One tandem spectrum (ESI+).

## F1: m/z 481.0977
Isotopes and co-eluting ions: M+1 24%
- abundant (over 50%): 319.0680 [C12H15O10+]
- low abundance (up to 10%): 320.1798
Annotation: Tentatively Quercetagitrin, O=c1c(O)c(-c2ccc(O)c(O)c2)oc2cc(OC3OC(CO)C(O)C(O)C3O)c(O)c(O)c12 or a related isomer (C21H20O13, [M+H]+). Class: Flavonoids. A better scan would help confirm this. It comes off at 1849 s. Energy setting: 35.
Possible structures for C21H20O13 [M+H]+ (probability): Gossypin, O=c1c(O)c(-c2ccc(O)c(O)c2)oc2c(OC3OC(CO)C(O)C(O)C3O)c(O)cc(O)c12 (0.16) | Quercetagitrin, O=c1c(O)c(-c2ccc(O)c(O)c2)oc2cc(OC3OC(CO)C(O)C(O)C3O)c(O)c(O)c12 (0.03) | something else (0.81)

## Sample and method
Listed for the study as a whole: Lotus japonicus, blank sample
Acquired on: LTQ-FT (Thermo Fisher Scientific)
Run details: tissue: flower; ecotype: MG-20; organism: Lotus japonicus
Project: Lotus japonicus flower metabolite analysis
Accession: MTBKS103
